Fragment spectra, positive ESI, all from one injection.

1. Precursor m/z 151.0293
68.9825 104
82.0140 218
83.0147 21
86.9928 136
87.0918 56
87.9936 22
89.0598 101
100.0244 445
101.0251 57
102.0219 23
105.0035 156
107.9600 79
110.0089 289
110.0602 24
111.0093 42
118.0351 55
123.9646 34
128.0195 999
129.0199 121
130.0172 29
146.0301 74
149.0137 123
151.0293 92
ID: By mass alone: 89.0598 C4H9O2+. No confident formula. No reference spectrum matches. Eluted at 4 s.

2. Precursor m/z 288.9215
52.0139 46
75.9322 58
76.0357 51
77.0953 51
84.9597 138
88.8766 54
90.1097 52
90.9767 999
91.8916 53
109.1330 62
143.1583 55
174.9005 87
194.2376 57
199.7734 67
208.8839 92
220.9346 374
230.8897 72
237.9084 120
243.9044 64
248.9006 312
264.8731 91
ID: Reads as inorganic or metal-containing ion. This scan alone may not settle the call. (p = 0.78). Eluted at 7 s.

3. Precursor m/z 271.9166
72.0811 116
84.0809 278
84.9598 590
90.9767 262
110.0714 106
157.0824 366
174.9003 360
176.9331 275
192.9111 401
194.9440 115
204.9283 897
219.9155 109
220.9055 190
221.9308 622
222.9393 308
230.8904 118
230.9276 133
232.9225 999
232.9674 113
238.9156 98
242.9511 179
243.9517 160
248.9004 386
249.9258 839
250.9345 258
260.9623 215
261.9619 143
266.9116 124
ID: Reads as inorganic or metal-containing ion. This scan alone may not settle the call. (p = 0.78). Eluted at 12 s.

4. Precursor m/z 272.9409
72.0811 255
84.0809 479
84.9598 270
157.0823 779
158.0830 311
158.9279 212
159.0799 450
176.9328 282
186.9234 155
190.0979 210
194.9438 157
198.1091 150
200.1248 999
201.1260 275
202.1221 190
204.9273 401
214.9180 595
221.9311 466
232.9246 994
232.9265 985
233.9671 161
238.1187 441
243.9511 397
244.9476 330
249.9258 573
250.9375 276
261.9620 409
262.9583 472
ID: Reads as inorganic or metal-containing ion. (p = 0.80). Eluted at 12 s.

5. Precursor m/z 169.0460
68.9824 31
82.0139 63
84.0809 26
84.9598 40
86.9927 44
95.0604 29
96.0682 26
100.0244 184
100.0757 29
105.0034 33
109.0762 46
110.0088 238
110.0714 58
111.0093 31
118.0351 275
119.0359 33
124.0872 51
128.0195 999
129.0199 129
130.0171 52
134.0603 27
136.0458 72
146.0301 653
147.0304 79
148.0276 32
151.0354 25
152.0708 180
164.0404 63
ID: Probably not a sample metabolite as such: magnesium adduct ion, MgC5H9N2O3+. This scan alone may not settle the call. (p = 0.91). Eluted at 13 s.

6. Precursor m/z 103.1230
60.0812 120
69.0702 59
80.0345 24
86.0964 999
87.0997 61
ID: Ion C5H15N2+, likely [M+H]+ of C5H14N2; structure open. Likely class: Organonitrogen compounds. (p = 0.87). Eluted at 13 s.
Chance of each structure for C5H14N2 [M+H]+: Cadaverine, NCCCCCN, p=0.47 | none of these, p=0.53
Peaks: m/z 60.0812 C3H10N+ (loss of C2H5N) | m/z 86.0964 C5H12N+ (loss of NH3)

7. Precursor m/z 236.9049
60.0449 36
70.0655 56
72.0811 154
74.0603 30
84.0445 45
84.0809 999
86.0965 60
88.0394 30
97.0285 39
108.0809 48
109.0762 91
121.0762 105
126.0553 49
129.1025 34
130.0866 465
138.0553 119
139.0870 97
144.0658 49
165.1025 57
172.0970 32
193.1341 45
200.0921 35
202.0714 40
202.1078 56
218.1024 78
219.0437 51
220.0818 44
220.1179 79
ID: No confident formula. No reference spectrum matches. Eluted at 15 s.

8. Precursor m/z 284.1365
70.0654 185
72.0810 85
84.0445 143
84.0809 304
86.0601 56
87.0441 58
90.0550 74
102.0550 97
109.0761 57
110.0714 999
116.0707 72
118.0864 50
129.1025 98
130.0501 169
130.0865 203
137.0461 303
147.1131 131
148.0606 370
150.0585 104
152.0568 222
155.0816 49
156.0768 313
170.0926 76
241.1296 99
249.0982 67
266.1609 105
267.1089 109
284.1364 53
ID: Ion C11H18N5O4+, likely [M+H]+ of C11H17N5O4; structure open. Likely class: Carboxylic acids and derivatives. (p = 0.90). Eluted at 15 s.
Chance of each structure for C11H17N5O4 [M+H]+: Histidylglutamine, NC(=O)CCC(NC(=O)C(N)Cc1c[nH]cn1)C(=O)O, p=0.10 | glutaminylhistidine, NC(=O)CCC(N)C(=O)NC(Cc1cnc[nH]1)C(=O)O, p=0.05 | none of these, p=0.85
Peaks: m/z 70.0654 C4H8N+ | m/z 72.0810 C4H10N+ | m/z 84.0445 C4H6NO+ | m/z 84.0809 C5H10N+ | m/z 86.0601 C4H8NO+ (loss of C7H10N4O3) | m/z 87.0441 C4H7O2+ (loss of C7H11N5O2) | m/z 90.0550 C3H8NO2+ (loss of C8H10N4O2) | m/z 102.0550 C4H8NO2+ (loss of C7H10N4O2) | m/z 109.0761 C6H9N2+ (loss of C5H9N3O4) | m/z 110.0714 C5H8N3+ (loss of C6H10N2O4) | m/z 116.0707 C5H10NO2+ (loss of C6H8N4O2) | m/z 118.0864 C5H12NO2+ (loss of C6H6N4O2) | m/z 129.1025 C6H13N2O+ (loss of C5H5N3O3) | m/z 130.0501 C5H8NO3+ (loss of C6H10N4O) | m/z 130.0865 C6H12NO2+ (loss of C5H6N4O2) | m/z 137.0461 C5H5N4O+ (loss of C6H13NO3) | m/z 147.1131 C6H15N2O2+ (loss of C5H3N3O2) | m/z 148.0606 C5H10NO4+ (loss of C6H8N4) | m/z 152.0568 C5H6N5O+ (loss of C6H12O3) | m/z 155.0816 C7H11N2O2+ (loss of C4H7N3O2) | m/z 156.0768 C6H10N3O2+ (loss of C5H8N2O2) | m/z 170.0926 C7H12N3O2+ (loss of C4H6N2O2) | m/z 241.1296 C10H17N4O3+ (loss of HNCO) | m/z 249.0982 C11H13N4O3+ (loss of H2O + NH3) | m/z 267.1089 C11H15N4O4+ (loss of NH3) | m/z 284.1364 precursor

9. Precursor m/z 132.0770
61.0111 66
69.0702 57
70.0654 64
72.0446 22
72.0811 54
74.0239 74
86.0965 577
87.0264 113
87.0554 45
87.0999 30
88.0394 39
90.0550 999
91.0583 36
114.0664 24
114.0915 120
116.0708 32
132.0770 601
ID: [M+H]+ of C4H9N3O2, probably Creatine, CN(CC(=O)O)C(=N)N. Likely class: Carboxylic acids and derivatives. (p = 0.87). Eluted at 16 s.
Chance of each structure for C4H9N3O2 [M+H]+: Creatine, CN(CC(=O)O)C(=N)N, p=0.87 | none of these, p=0.13
Peaks: m/z 74.0239 C2H4NO2+ (loss of C2H6N2) | m/z 87.0554 C3H7N2O+ (loss of CH3NO) | m/z 90.0550 C3H8NO2+ (loss of CH2N2) | m/z 132.0770 precursor

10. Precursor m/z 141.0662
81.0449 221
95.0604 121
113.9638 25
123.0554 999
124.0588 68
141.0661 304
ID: [M+H]+ of C6H8N2O2; best candidate, uncertain: imidazole propionate, O=C(O)CCc1c[nH]cn1. Likely class: Azoles. (p = 0.53). Eluted at 17 s.
Chance of each structure for C6H8N2O2 [M+H]+: imidazole propionate, O=C(O)CCc1c[nH]cn1, p=0.53 | 2-(1,2-dihydropyrazin-2-yl)acetic acid, O=C(O)CC1C=NC=CN1, p=0.05 | none of these, p=0.42
Peaks: m/z 81.0449 C4H5N2+ (loss of C2H4O2) | m/z 95.0604 C5H7N2+ (loss of CH2O2) | m/z 123.0554 C6H7N2O+ (loss of H2O) | m/z 141.0661 precursor

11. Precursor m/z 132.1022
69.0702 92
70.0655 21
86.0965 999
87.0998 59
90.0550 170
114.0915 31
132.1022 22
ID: [M+H]+ of C6H13NO2; a weak lead is Leucine, CC(C)CC(N)C(=O)O or something close to it. Likely class: Carboxylic acids and derivatives. (p = 0.55). Eluted at 17 s.
Chance of each structure for C6H13NO2 [M+H]+: Leucine, CC(C)CC(N)C(=O)O, p=0.55 | Isoleucine, CCC(C)C(N)C(=O)O, p=0.06 | none of these, p=0.39
Peaks: m/z 69.0702 C5H9+ (loss of CH5NO2) | m/z 86.0965 C5H12N+ (loss of CH2O2) | m/z 90.0550 C3H8NO2+ (loss of C3H6) | m/z 132.1022 precursor

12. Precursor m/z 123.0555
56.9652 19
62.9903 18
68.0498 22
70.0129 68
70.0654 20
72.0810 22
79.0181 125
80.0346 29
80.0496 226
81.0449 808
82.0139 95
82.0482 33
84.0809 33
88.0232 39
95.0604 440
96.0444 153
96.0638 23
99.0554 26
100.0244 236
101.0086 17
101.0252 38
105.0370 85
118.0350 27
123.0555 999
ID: Ion C6H7N2O+, likely [M+H]+ of C6H6N2O; structure open. (p = 0.84). Eluted at 18 s.
Chance of each structure: 2-Acetylpyrazine, CC(=O)c1cnccn1 as [M+H]+, p=0.40 | imidazole propionate, O=C(O)CCc1c[nH]cn1 as [M+H-H2O]+, p=0.07 | none of these, p=0.53
Peaks: m/z 79.0181 C5H3O+ (loss of CH4N2) | m/z 80.0496 C5H6N+ (loss of HNCO) | m/z 81.0449 C4H5N2+ (loss of C2H2O) | m/z 95.0604 C5H7N2+ (loss of CO) | m/z 96.0444 C5H6NO+ (loss of HCN) | m/z 123.0555 precursor

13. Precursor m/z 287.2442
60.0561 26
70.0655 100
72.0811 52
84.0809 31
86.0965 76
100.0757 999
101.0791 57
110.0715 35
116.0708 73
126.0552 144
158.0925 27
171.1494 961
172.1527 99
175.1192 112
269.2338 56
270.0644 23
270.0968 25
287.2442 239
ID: [M+H]+ of C14H30N4O2, probably N1,N12-Diacetylspermine, CC(=O)NCCCNCCCCNCCCNC(C)=O. Likely class: Carboximidic acids and derivatives. (p = 0.71). Eluted at 18 s.
Chance of each structure for C14H30N4O2 [M+H]+: N1,N12-Diacetylspermine, CC(=O)NCCCNCCCCNCCCNC(C)=O, p=0.71 | none of these, p=0.29
Peaks: m/z 70.0655 C4H8N+ | m/z 72.0811 C4H10N+ | m/z 86.0965 C5H12N+ | m/z 100.0757 C5H10NO+ (loss of C9H21N3O) | m/z 116.0708 C5H10NO2+ (loss of C9H21N3) | m/z 126.0552 C6H8NO2+ (loss of C8H23N3) | m/z 171.1494 C9H19N2O+ (loss of C5H12N2O) | m/z 175.1192 C6H15N4O2+ (loss of C8H16) | m/z 269.2338 C14H29N4O+ (loss of H2O) | m/z 287.2442 precursor

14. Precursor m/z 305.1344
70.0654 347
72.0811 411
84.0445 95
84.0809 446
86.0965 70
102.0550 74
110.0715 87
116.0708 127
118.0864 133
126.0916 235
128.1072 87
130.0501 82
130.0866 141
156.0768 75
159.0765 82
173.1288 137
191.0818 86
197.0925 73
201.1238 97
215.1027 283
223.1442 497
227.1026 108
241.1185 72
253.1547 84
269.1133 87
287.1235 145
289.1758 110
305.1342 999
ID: Composition C12H21N2O7+; not identified further. (p = 0.96). Eluted at 19 s.
Peaks: m/z 70.0654 C4H8N+ | m/z 72.0811 C4H10N+ | m/z 84.0445 C4H6NO+ | m/z 84.0809 C5H10N+ | m/z 86.0965 C5H12N+ | m/z 102.0550 C4H8NO2+ | m/z 116.0708 C5H10NO2+ (loss of C7H11NO5) | m/z 118.0864 C5H12NO2+ (loss of C7H9NO5) | m/z 126.0916 C7H12NO+ (loss of C5H9NO6) | m/z 128.1072 C7H14NO+ (loss of C5H7NO6) | m/z 130.0501 C5H8NO3+ (loss of C7H13NO4) | m/z 130.0866 C6H12NO2+ (loss of C6H9NO5) | m/z 159.0765 C6H11N2O3+ (loss of C6H10O4) | m/z 173.1288 C8H17N2O2+ (loss of C4H4O5) | m/z 191.0818 C10H11N2O2+ (loss of C2H10O5) | m/z 197.0925 C9H13N2O3+ (loss of C3H8O4) | m/z 201.1238 C9H17N2O3+ (loss of C3H4O4) | m/z 215.1027 C9H15N2O4+ (loss of C3H6O3) | m/z 227.1026 C10H15N2O4+ (loss of C2H6O3) | m/z 241.1185 C11H17N2O4+ (loss of CH2O2 + H2O) | m/z 269.1133 C12H17N2O5+ (loss of 2 H2O) | m/z 287.1235 C12H19N2O6+ (loss of H2O) | m/z 305.1342 precursor

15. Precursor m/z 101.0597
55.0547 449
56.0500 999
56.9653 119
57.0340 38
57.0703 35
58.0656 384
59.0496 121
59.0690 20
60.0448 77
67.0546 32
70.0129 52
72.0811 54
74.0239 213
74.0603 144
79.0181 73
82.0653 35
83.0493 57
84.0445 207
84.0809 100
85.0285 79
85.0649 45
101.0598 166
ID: Neutral losses: C2H2O to 59.0496, CH2O2 to 55.0547. By mass alone: 85.0285 C4H5O2+, 83.0493 C5H7O+, 60.0448 C2H6NO+, 59.0496 C3H7O+, 56.0500 C3H6N+, 55.0547 C4H7+. No confident formula. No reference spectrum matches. Eluted at 20 s.

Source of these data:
Organism: Homo sapiens
MS platform: Q Exactive
Preparation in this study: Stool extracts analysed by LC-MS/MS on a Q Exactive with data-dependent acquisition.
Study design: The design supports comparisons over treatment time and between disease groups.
Time: week 14
Clinical group: ulcerative colitis
Material: feces
Dataset: Untargeted Metabolomics Samples UCSD
Repository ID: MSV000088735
